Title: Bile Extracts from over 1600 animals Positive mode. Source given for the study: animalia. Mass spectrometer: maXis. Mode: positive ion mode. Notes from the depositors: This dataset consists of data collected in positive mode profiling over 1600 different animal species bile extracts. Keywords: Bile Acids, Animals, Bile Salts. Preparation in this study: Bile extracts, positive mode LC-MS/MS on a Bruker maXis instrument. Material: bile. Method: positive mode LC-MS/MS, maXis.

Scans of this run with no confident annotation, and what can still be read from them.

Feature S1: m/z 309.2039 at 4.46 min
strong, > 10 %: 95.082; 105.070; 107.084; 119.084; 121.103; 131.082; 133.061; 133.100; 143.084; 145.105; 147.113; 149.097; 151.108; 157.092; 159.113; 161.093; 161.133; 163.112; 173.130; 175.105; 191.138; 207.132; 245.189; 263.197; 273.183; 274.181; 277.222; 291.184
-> Best ion formula, uncertain: C18H29O4+.

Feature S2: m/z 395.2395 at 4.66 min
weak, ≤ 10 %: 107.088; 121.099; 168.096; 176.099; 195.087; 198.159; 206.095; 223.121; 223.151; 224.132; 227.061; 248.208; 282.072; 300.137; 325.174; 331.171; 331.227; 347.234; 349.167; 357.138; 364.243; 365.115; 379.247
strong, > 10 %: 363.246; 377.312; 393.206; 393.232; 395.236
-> Losses from the precursor: CH4S to 347.234. No confident formula. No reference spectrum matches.

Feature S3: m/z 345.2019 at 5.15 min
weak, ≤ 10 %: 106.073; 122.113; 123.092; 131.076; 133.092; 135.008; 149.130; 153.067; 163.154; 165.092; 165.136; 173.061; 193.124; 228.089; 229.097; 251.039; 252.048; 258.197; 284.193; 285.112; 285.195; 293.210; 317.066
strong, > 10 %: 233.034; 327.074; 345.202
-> Best ion formula, uncertain: C21H29O4+. This scan alone may not settle the call.

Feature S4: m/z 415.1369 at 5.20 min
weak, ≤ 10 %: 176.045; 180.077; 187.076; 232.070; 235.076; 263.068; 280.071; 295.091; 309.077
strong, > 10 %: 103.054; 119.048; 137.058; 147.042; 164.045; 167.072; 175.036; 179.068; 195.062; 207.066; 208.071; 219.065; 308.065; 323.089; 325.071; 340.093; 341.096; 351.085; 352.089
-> Tentatively COC(=O)C=Cc1ccc(OC(=Cc2ccc(O)c(OC)c2)C(=O)OC)c(OC)c1 or a related isomer (C22H22O8, [M+H]+). (p = 0.50).
Ranked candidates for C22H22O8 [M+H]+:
  COC(=O)C=Cc1ccc(OC(=Cc2ccc(O)c(OC)c2)C(=O)OC)c(OC)c1 0.38
  COC(=O)C=Cc1ccc(OC(=Cc2ccc(O)cc2OC)C(=O)OC)cc1OC 0.07
  COC(=O)C=Cc1cc(OC)c2c(c1)C(C(=O)OC)C(c1ccc(O)c(OC)c1)O2 0.05
  something else 0.50
Peak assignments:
  m/z 103.054 C8H7+
  m/z 119.048 C8H7O+
  m/z 137.058 C8H9O2+
  m/z 147.042 C9H7O2+
  m/z 179.068 C10H11O3+
  m/z 219.065 C12H11O4+
  m/z 235.076 C16H11O2+
  m/z 263.068 C17H11O3+
  m/z 323.089 C19H15O5+ (C3H8O3 lost)
  m/z 325.071 C18H13O6+ (C4H10O2 lost)
  m/z 351.085 C20H15O6+ (C2H8O2 lost)

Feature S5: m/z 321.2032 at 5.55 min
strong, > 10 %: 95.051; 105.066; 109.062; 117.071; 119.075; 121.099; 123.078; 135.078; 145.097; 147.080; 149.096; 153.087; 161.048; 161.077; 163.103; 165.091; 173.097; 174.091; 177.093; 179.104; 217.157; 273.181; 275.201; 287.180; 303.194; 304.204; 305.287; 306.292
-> Best ion formula, uncertain: C19H29O4+. This scan alone may not settle the call. Much of the strong signal is not assigned to this ion.

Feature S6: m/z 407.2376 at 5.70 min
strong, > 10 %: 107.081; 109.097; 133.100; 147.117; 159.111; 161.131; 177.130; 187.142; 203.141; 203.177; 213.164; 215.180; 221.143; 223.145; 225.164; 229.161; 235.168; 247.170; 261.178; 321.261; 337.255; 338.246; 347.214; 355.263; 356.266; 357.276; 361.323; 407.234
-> Losses from the precursor: C2H4O2 to 347.214, C6H10O4 to 261.178. No confident formula. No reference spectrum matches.

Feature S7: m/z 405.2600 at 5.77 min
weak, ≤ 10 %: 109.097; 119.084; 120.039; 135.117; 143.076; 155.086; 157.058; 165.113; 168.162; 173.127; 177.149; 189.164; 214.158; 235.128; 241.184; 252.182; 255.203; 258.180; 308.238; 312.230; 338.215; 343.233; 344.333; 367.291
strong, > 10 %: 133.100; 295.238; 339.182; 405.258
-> Composition C22H38NaO5+; not identified further. This ion alone may not settle the call.

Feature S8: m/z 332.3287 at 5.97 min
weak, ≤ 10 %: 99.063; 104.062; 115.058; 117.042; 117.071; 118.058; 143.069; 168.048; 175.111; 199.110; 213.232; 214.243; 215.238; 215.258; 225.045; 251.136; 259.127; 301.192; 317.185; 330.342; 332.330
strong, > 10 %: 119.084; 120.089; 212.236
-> Tentatively Benzyl-dimethyl-tetradecylammonium, CCCCCCCCCCCCCC[N+](C)(C)Cc1ccccc1 or a related isomer (C23H42N, [M]+). Class: Benzene and substituted derivatives. This scan alone may not settle the call. (p = 0.51).
Ranked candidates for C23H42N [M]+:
  Benzyl-dimethyl-tetradecylammonium, CCCCCCCCCCCCCC[N+](C)(C)Cc1ccccc1 0.51
  benzyl-dodecyl-diethylazanium, CCCCCCCCCCCC[N+](CC)(CC)Cc1ccccc1 0.03
  something else 0.46
Peak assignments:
  m/z 119.084 C9H11+
  m/z 212.236 C14H30N+
  m/z 332.330 C23H42N+ (precursor)

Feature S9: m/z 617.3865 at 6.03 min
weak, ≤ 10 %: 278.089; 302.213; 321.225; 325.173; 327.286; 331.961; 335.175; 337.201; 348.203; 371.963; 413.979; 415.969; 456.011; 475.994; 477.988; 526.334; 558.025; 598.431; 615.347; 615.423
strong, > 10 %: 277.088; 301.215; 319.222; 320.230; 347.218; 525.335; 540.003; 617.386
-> Tentatively Calenduloside E, CC1(C)CCC2(C(=O)O)CCC3(C)C(=CCC4C5(C)CCC(OC6OC(C(=O)O)C(O)C(O)C6O)C(C)(C)C5CCC43C)C2C1 or a related isomer (C36H56O9, [M+H-H2O]+). What was isolated is the M+2 isotope of that ion. (p = 0.65)

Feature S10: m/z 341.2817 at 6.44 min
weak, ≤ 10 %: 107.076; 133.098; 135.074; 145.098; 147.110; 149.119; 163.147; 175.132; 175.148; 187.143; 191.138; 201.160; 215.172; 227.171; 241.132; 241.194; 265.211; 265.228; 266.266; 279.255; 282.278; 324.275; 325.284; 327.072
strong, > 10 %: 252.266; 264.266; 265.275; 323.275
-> Ranked ion formulas (unconfirmed): C19H37N2O3+, score 0.55. The first would be C19H36N2O3 as [M+H]+. Assuming C19H37N2O3+: peaks explained: 282.278 C18H36NO+, 265.228 C16H29N2O+, 264.266 C18H34N+, 252.266 C17H34N+, 241.194 C18H25+, 215.172 C11H23N2O2+, 201.160 C10H21N2O2+, 191.138 C8H19N2O3+, 187.143 C9H19N2O2+, 175.148 C13H19+, 175.132 C9H19O3+, 163.147 C12H19+, 147.110 C6H15N2O2+, 135.074 C4H11N2O3+. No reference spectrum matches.

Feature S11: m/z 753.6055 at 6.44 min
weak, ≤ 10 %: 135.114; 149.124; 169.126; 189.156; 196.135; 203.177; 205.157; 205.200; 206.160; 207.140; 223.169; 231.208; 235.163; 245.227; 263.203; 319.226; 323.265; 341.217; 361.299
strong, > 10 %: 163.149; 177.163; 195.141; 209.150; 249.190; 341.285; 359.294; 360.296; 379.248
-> Composition C48H81O6+; not identified further. This scan alone may not settle the call. (p = 0.98).
Peak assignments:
  m/z 177.163 C13H21+
  m/z 203.177 C15H23+
  m/z 205.157 C14H21O+
  m/z 223.169 C14H23O2+
  m/z 231.208 C17H27+
  m/z 245.227 C18H29+
  m/z 319.226 C20H31O3+
  m/z 359.294 C24H39O2+
  m/z 379.248 C22H35O5+

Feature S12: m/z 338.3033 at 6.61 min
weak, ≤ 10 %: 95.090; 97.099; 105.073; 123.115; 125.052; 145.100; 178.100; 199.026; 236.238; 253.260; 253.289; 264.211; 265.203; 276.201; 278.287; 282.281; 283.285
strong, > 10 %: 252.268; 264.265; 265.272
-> Tentatively the lipid Cer 21:1;O2 (C21H41NO3, [M+H-H2O]+). (p = 0.50).
Peak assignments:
  m/z 252.268 C17H34N+ (C4H6O2 lost)
  m/z 264.265 C18H34N+ (C3H6O2 lost)

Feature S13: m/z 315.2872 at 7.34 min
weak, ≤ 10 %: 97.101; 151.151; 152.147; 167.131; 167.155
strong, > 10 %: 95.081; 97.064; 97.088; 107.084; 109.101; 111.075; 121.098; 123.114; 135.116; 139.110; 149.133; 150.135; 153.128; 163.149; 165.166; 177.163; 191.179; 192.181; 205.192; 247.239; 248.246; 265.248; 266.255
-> Ion C19H39O3+, likely [M+H]+ of C19H38O3; structure open. Class: Fatty Acyls. (p = 0.85).
Peak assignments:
  m/z 97.064 C6H9O+
  m/z 97.101 C7H13+
  m/z 107.084 C8H11+
  m/z 109.101 C8H13+
  m/z 135.116 C10H15+
  m/z 139.110 C9H15O+
  m/z 149.133 C11H17+
  m/z 247.239 C18H31+ (CH8O3 lost)
  m/z 265.248 C18H33O+ (CH6O2 lost)

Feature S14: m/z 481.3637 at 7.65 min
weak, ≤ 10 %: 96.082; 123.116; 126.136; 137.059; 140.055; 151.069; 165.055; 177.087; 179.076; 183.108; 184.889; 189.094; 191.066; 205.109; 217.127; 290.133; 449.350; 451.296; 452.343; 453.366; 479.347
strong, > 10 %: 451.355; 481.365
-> Losses from the precursor: CO to 453.366. Small ions: 123.116 C9H15+. No confident formula. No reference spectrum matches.

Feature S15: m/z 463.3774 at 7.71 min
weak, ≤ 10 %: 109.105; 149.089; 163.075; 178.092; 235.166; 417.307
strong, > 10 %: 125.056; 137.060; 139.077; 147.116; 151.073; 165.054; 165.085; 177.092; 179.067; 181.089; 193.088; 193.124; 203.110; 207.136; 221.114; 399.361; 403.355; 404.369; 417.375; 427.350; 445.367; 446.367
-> Best ion formula, uncertain: C29H51O4+.

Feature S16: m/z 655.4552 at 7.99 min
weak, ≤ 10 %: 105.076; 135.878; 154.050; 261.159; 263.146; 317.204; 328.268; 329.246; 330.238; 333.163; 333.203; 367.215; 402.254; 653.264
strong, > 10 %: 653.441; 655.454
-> Best ion formula, uncertain: C34H69KN2O5P+. This ion alone may not settle the call.

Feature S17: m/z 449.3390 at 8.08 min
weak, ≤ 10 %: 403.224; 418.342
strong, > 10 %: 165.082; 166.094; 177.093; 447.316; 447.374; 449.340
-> Best ion formula, uncertain: C29H46NaO2+. This ion alone may not settle the call.

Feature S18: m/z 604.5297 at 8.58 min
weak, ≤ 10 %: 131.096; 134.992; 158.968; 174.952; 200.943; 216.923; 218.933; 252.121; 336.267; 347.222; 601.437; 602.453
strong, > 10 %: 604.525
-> Composition C36H71NNaO4+; not identified further. This ion alone may not settle the call.

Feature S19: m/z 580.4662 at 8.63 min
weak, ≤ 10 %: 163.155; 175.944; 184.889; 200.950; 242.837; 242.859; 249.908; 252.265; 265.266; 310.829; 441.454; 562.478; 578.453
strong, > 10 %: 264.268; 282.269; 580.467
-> Best ion formula, uncertain: C33H67KNO4+. This ion alone may not settle the call.
